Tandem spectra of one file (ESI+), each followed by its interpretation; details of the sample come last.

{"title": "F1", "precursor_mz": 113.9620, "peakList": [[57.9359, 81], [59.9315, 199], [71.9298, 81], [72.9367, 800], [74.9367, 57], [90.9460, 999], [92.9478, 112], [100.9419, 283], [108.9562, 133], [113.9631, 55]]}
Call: Reads as inorganic or metal-containing ion. Confidence 0.80. Eluted at 12.2 min.

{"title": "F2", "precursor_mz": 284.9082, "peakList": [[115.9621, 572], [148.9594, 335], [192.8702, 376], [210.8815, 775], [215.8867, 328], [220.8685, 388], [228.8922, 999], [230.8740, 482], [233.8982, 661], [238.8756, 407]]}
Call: Reads as inorganic or metal-containing ion. Confidence 0.80. Eluted at 11.0 min.

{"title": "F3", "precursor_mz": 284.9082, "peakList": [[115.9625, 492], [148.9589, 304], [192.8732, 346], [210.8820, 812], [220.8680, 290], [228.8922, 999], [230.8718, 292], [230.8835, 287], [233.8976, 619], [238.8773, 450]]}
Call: Reads as inorganic or metal-containing ion. Confidence 0.80. Eluted at 10.5 min.

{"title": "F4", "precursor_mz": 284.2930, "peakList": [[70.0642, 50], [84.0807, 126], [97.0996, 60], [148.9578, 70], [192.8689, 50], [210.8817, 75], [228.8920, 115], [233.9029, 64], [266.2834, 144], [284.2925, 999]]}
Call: C18H38NO+; most likely C18H37NO as [M+H]+. No structure assigned. Eluted at 9.3 min.

{"title": "F5", "precursor_mz": 445.3658, "peakList": [[150.0659, 85], [151.0731, 999, "C9H11O2+"], [152.0782, 61], [165.0891, 552, "C10H13O2+"], [167.0676, 83, "C9H11O3+"], [177.0891, 142, "C11H13O2+"], [191.1049, 288, "C12H15O2+"], [203.1041, 69, "C13H15O2+"], [205.1194, 140, "C13H17O2+"], [400.3333, 102]]}
Call: The ion is C29H49O3+. Likely class: Prenol lipids. A better scan would help confirm this. Confidence 0.96. Eluted at 8.4 min.
Structure candidates for C29H48O3 [M+H]+, most likely first: Cc1c(C)c2c(c(C)c1O)CC(=O)C(C)(CCCC(C)CCCC(C)CCCC(C)C)O2: 0.08 | Cc1c(C)c2c(c(C)c1O)CCC(C)(CCCC(C)CCCC(C)CCCC1(C)CO1)O2 (in silico): 0.06 | Cc1c(C)c2c(c(C)c1O)CCC(C)(CCCC(C)CCCC(C)CCC1OC1(C)C)O2 (in silico): 0.03 | something else: 0.83

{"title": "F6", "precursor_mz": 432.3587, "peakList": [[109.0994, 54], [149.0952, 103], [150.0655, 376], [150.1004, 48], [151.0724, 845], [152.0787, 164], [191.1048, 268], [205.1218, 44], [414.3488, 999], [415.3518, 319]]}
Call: Tentative formulas, best first: C24H51NO3P+, score 0.13. Eluted at 8.7 min.

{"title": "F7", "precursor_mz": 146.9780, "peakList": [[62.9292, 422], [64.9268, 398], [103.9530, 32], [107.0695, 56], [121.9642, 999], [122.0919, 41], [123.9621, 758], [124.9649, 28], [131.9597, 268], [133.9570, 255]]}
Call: Reads as inorganic or metal-containing ion. Confidence 0.80. Eluted at 12.2 min.

{"title": "F8", "precursor_mz": 415.3562, "peakList": [[123.0784, 33], [151.0732, 999, "C9H11O2+"], [152.0764, 101], [165.0889, 25], [177.0889, 70, "C11H13O2+"], [191.1045, 231, "C12H15O2+"], [192.1079, 32], [205.1201, 55, "C13H17O2+"]]}
Call: C28H47O2+; most likely C28H46O2 as [M+H]+. No structure assigned. Likely class: Prenol lipids. Confidence 0.70. Eluted at 8.7 min.
Structure candidates for C28H46O2 [M+H]+, most likely first: CC(C)=CCCC(C)CCCC(C)CCCC1(C)CCc2cc(O)c(C)c(C)c2O1: 0.19 | CC(C)=CCCC(C)CCCC(C)CCCC1(C)CCc2c(C)c(O)cc(C)c2O1: 0.13 | something else: 0.68

{"title": "F9", "precursor_mz": 282.2776, "peakList": [[83.0847, 999, "C6H11+"], [95.0840, 656, "C7H11+"], [97.0637, 572, "C6H9O+"], [97.0998, 865, "C7H13+"], [107.0837, 608, "C8H11+"], [111.0787, 634, "C7H11O+"], [114.0898, 667, "C6H12NO+"], [121.0990, 687, "C9H13+"], [135.1150, 902, "C10H15+"], [149.1298, 694, "C11H17+"]]}
Call: Tentatively the lipid FA 18:1 amide (C18H35NO, [M+H]+). Confidence 0.51. Eluted at 8.0 min.

{"title": "F10", "precursor_mz": 429.3721, "peakList": [[149.0936, 111, "C10H13O+"], [163.1102, 142, "C11H15O+"], [164.0809, 94], [165.0893, 999, "C10H13O2+"], [166.0919, 114], [177.0887, 168, "C11H13O2+"], [191.1038, 129, "C12H15O2+"], [205.1200, 183, "C13H17O2+"], [219.1371, 93, "C14H19O2+"], [429.3708, 107, "C29H49O2+ precursor"]]}
Call: C29H49O2+; most likely C29H48O2 as [M+H]+. No structure assigned. Likely class: Prenol lipids. Confidence 0.74. Eluted at 10.7 min.
Structure candidates for C29H48O2 [M+H]+, most likely first: C=C(C)CCCC(C)CCCC(C)CCCC1(C)CCc2c(C)c(O)c(C)c(C)c2O1: 0.30 | C=C(C)C(CCC(C)CCCC(C)C)CCC1(C)CCc2c(C)c(O)c(C)c(C)c2O1: 0.03 | something else: 0.67

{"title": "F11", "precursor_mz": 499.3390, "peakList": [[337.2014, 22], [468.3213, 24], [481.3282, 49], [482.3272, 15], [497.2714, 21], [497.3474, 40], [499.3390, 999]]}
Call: Ion formula probably C29H48NaO5+. A better scan would help confirm this. Eluted at 8.1 min.

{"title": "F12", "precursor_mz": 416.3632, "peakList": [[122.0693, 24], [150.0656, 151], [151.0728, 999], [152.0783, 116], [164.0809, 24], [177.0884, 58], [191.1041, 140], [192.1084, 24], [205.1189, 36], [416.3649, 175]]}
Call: Tentative formulas, best first: C26H46N3O+, score 0.20. Eluted at 10.4 min.

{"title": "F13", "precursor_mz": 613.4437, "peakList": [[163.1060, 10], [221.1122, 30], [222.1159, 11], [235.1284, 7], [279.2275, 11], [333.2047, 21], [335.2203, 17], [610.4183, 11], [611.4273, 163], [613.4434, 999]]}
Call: Ion formula probably C36H62NaO6+. A better scan would help confirm this. Eluted at 8.6 min.

{"title": "F14", "precursor_mz": 537.5364, "peakList": [[281.2935, 176, "C18H37N2+"], [282.2772, 999, "C18H36NO+"], [283.2796, 208], [299.3044, 206, "C18H39N2O+"], [318.7907, 87], [336.8018, 105], [363.7891, 82], [381.7964, 97], [408.7873, 61], [426.7957, 95]]}
Call: Tentatively N-[2-(hexadecanoylamino)ethyl]hexadecanamide, CCCCCCCCCCCCCCCC(=O)NCCNC(=O)CCCCCCCCCCCCCCC or a related isomer (C34H68N2O2, [M+H]+). Likely class: Fatty Acyls. Confidence 0.66. Eluted at 11.4 min.
Structure candidates for C34H68N2O2 [M+H]+, most likely first: N-[2-(hexadecanoylamino)ethyl]hexadecanamide, CCCCCCCCCCCCCCCC(=O)NCCNC(=O)CCCCCCCCCCCCCCC: 0.66 | something else: 0.34

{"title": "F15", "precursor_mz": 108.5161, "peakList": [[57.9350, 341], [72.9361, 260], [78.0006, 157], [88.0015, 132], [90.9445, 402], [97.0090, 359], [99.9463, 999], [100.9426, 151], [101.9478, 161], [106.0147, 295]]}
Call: Reads as inorganic or metal-containing ion. A better scan would help confirm this. Confidence 0.78. Eluted at 12.2 min.

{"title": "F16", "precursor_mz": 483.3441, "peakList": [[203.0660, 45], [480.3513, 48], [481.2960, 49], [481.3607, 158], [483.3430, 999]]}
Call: Ion formula probably C29H48NaO4+. Another ion of the same compound would help confirm this. Eluted at 8.6 min.

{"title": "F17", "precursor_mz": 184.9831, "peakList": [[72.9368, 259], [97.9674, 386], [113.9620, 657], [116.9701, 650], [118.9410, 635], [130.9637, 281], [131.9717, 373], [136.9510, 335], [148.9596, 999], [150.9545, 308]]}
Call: Reads as inorganic or metal-containing ion. Confidence 0.80. Eluted at 12.2 min.

{"title": "F18", "precursor_mz": 401.3407, "peakList": [[137.0580, 999, "C8H9O2+"], [138.0601, 77], [149.0937, 30], [151.0736, 41, "C9H11O2+"], [163.0724, 102, "C10H11O2+"], [177.0882, 276, "C11H13O2+"], [191.1049, 110, "C12H15O2+"]]}
Call: The ion is C27H45O2+. Likely class: Prenol lipids. A better scan would help confirm this. Confidence 0.98. Eluted at 8.4 min.
Structure candidates for C27H44O2 [M+H]+, most likely first: CC(=CCCC1(C)CCc2cc(O)cc(C)c2O1)CCCC(C)CCCC(C)C: 0.30 | something else: 0.70

{"title": "F19", "precursor_mz": 469.3274, "peakList": [[152.0771, 8], [172.0478, 76], [173.0549, 34, "C9H10NaO2+"], [187.0339, 62, "C9H8NaO3+"], [213.0871, 37], [319.2592, 241], [320.2648, 59], [453.2984, 11], [467.3113, 17], [469.3266, 999, "C28H46NaO4+ precursor"]]}
Call: Ion formula probably C28H46NaO4+. Another ion of the same compound would help confirm this. Confidence 0.56. Eluted at 8.4 min.

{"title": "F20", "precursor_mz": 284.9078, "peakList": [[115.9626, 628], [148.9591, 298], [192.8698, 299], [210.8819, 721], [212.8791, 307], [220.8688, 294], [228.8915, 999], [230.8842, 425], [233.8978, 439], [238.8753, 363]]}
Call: Reads as inorganic or metal-containing ion. Confidence 0.80. Eluted at 11.6 min.

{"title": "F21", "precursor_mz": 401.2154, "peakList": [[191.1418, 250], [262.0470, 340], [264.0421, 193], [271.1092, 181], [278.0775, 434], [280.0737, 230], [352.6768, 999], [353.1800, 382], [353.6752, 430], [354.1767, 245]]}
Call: Reads as metal adduct ion. Confidence 0.53. Eluted at 11.4 min.

{"title": "F22", "precursor_mz": 427.3561, "peakList": [[137.0943, 48, "C9H13O+"], [149.0940, 124, "C10H13O+"], [163.1096, 90, "C11H15O+"], [165.0891, 999, "C10H13O2+"], [166.0925, 94], [177.0885, 125, "C11H13O2+"], [191.1052, 150, "C12H15O2+"], [203.1050, 66, "C13H15O2+"], [205.1200, 155, "C13H17O2+"], [219.1370, 71, "C14H19O2+"]]}
Call: Ion formula probably C29H47O2+. Likely class: Prenol lipids. A better scan would help confirm this. Confidence 0.76. Eluted at 8.3 min.
Structure candidates for C29H46O2 [M+H]+, most likely first: CC(C)=CCCC(C)=CCCC(C)CCCC1(C)CCc2c(C)c(O)c(C)c(C)c2O1: 0.30 | CC(C)=CCCC(C)=CCCC(C)=CCCC(C)CCc1c(C)c(O)c(C)c(C)c1O: 0.05 | something else: 0.65

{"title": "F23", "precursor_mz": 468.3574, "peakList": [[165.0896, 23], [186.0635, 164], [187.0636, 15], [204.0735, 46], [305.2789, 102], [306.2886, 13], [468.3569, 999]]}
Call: Tentative formulas, best first: C29H46N3O2+, score 0.43. Eluted at 8.9 min.

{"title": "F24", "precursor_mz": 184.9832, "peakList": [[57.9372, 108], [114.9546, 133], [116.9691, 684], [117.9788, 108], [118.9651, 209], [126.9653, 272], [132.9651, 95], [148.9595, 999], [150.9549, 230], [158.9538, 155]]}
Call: Reads as inorganic or metal-containing ion. Confidence 0.80. Eluted at 11.7 min.

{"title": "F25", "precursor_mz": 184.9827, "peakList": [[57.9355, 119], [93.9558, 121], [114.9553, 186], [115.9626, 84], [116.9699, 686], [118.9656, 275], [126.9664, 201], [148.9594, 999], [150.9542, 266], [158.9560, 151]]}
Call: Reads as inorganic or metal-containing ion. Confidence 0.80. Eluted at 11.2 min.

{"title": "F26", "precursor_mz": 565.5685, "peakList": [[281.2951, 177], [282.2774, 999, "C18H36NO+"], [283.2802, 258], [299.3043, 177, "C18H39N2O+"], [300.3107, 70], [309.3231, 160, "C20H41N2+"], [310.3084, 965, "C20H40NO+"], [311.3129, 154], [327.3374, 157], [565.5747, 96]]}
Call: Tentatively N-[2-(hexadecanoylamino)ethyl]octadecanamide, CCCCCCCCCCCCCCCCCC(=O)NCCNC(=O)CCCCCCCCCCCCCCC or a related isomer (C36H72N2O2, [M+H]+). A better scan would help confirm this. Confidence 0.69. Eluted at 9.5 min.
Structure candidates for C36H72N2O2 [M+H]+, most likely first: N-[2-(hexadecanoylamino)ethyl]octadecanamide, CCCCCCCCCCCCCCCCCC(=O)NCCNC(=O)CCCCCCCCCCCCCCC: 0.69 | something else: 0.31

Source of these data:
Sample origin: Mus musculus
Instrument: impact
Study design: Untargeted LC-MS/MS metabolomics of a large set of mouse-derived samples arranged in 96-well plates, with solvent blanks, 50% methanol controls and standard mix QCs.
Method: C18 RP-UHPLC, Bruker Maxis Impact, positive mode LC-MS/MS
Tags: GNPS, Metabolomics, mus musculus
MassIVE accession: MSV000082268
